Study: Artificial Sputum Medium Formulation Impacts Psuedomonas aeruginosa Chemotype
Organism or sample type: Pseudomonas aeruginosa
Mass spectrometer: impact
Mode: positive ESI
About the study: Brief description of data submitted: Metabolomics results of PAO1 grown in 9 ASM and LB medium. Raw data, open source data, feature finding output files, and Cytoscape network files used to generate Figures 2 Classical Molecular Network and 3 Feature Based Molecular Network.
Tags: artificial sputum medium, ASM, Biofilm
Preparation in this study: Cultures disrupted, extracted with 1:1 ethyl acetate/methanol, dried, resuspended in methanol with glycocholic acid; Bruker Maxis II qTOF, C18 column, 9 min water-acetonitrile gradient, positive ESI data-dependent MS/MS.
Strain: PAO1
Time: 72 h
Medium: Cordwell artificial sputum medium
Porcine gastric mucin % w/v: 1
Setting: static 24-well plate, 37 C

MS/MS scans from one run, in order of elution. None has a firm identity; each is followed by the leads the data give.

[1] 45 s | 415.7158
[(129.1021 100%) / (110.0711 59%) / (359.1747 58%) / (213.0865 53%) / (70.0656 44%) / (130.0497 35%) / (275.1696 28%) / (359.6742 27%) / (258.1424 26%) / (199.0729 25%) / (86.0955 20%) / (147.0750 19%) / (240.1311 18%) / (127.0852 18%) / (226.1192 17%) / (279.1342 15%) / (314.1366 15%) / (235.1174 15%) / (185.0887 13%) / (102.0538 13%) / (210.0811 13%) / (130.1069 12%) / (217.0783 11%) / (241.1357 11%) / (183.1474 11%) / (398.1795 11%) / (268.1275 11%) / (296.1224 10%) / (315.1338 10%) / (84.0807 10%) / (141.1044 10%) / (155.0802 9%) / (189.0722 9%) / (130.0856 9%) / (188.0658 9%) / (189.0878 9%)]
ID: Fragments with one fitting formula: 147.0750 C5H11N2O3+, 130.0497 C5H8NO3+, 129.1021 C6H13N2O+, 86.0955 C5H12N+, 70.0656 C4H8N+. Possible markers: 86.0955 (leucine or isoleucine immonium), 70.0656 (proline immonium).

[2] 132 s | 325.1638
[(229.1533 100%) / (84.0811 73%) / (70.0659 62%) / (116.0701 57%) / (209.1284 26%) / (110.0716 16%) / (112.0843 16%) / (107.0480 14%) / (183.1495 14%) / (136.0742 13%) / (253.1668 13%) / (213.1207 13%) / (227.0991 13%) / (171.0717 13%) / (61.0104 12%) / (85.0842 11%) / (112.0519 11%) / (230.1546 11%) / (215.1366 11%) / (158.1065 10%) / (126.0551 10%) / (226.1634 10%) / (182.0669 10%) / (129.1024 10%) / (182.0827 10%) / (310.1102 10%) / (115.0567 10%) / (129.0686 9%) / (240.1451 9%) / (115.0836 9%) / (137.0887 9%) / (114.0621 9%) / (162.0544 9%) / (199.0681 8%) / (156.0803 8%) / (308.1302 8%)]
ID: Fragments with one fitting formula: 129.1024 C6H13N2O+, 126.0551 C6H8NO2+, 116.0701 C5H10NO2+, 84.0811 C5H10N+, 70.0659 C4H8N+. Possible markers: 84.0811 (lysine or pipecolate immonium), 70.0659 (proline immonium).

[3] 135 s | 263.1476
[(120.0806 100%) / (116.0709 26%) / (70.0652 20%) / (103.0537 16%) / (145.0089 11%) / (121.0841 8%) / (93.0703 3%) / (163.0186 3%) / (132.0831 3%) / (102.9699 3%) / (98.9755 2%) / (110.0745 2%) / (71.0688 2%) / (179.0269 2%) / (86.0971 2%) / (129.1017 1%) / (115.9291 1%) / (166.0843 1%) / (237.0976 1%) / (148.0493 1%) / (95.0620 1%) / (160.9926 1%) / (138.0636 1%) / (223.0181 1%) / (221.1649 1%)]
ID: Fragments with one fitting formula: 120.0806 C8H10N+, 116.0709 C5H10NO2+, 103.0537 C8H7+, 70.0652 C4H8N+. Possible markers: 120.0806 (phenylalanine immonium), 70.0652 (proline immonium).

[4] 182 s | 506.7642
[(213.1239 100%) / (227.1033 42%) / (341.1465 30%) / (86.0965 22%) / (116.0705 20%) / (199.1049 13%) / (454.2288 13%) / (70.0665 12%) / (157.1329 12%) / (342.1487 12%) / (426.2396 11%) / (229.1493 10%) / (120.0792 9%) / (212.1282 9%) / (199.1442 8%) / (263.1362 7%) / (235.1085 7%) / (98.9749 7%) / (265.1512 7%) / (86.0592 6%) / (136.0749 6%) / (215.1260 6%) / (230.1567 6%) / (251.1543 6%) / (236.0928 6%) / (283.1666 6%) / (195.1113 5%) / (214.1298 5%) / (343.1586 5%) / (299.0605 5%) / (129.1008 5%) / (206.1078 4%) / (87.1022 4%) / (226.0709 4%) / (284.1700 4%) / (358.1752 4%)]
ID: Fragments with one fitting formula: 116.0705 C5H10NO2+, 86.0965 C5H12N+, 86.0592 C4H8NO+. Possible markers: 86.0965 (leucine or isoleucine immonium).

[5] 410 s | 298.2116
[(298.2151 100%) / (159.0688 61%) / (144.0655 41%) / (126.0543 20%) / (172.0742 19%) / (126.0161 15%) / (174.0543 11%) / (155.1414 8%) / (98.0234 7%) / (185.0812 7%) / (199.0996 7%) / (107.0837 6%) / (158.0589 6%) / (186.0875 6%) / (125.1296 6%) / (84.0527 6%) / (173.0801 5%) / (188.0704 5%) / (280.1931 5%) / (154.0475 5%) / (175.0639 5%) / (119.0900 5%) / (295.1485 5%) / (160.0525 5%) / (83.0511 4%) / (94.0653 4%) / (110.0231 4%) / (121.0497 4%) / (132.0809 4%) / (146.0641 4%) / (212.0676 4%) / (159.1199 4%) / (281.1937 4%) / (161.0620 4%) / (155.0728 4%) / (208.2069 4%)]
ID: Fragments with one fitting formula: 144.0655 C6H10NO3+, 110.0231 C5H4NO2+, 98.0234 C4H4NO2+, 94.0653 C6H8N+.

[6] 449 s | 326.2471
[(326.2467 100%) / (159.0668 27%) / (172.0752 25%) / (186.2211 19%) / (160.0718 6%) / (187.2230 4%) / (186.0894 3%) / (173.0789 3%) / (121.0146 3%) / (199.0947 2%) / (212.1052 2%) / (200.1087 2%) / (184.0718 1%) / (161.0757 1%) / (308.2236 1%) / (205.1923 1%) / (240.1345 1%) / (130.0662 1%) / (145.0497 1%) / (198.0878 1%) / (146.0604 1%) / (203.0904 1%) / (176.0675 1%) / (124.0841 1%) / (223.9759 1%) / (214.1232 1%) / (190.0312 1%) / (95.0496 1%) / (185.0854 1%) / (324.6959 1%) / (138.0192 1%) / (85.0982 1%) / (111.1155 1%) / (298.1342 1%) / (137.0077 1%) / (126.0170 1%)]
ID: Ion formula C22H32NO+; adduct and structure open. This scan alone may not settle the call. Confidence 0.93.
Possible structures for C22H31NO [M+H]+ (probability): 3-[(E)-dodec-1-enyl]-2-methyl-1H-quinolin-4-one, CCCCCCCCCCC=Cc1c(C)[nH]c2ccccc2c1=O: 15% | 2-[(Z)-dodec-7-enyl]-1-methylquinolin-4-one, CCCCC=CCCCCCCc1cc(=O)c2ccccc2n1C: 9% | 2-[(E)-tridec-4-enyl]-1H-quinolin-4-one, CCCCCCCCC=CCCCc1cc(=O)c2ccccc2[nH]1: 8% | 2-[(Z)-dodec-5-enyl]-1-methylquinolin-4-one, CCCCCCC=CCCCCc1cc(=O)c2ccccc2n1C: 4% | none of these: 64%

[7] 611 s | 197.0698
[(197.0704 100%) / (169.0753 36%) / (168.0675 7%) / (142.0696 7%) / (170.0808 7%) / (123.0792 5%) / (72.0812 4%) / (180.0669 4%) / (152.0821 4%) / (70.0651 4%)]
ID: Mass differences fit CO to 169.0753. Ion C12H9N2O+, likely [M+H]+ of C12H8N2O; structure open. Confidence 0.81.
Possible structures for C12H8N2O [M+H]+ (probability): 2-Hydroxyphenanzine, Oc1ccc2nc3ccccc3nc2c1: 11% | 2-Phenazinol, O=c1ccc2nc3ccccc3[nH]c-2c1: 8% | none of these: 81%

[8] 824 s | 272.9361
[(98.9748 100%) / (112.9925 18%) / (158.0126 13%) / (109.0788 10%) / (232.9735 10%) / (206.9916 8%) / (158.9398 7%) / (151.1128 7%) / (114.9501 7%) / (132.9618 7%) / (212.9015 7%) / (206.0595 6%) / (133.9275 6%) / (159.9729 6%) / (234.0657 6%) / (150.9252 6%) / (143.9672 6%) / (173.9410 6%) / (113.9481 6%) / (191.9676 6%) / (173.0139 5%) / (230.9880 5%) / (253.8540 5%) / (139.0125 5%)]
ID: Reads as inorganic or metal-containing ion. Confidence 0.65.
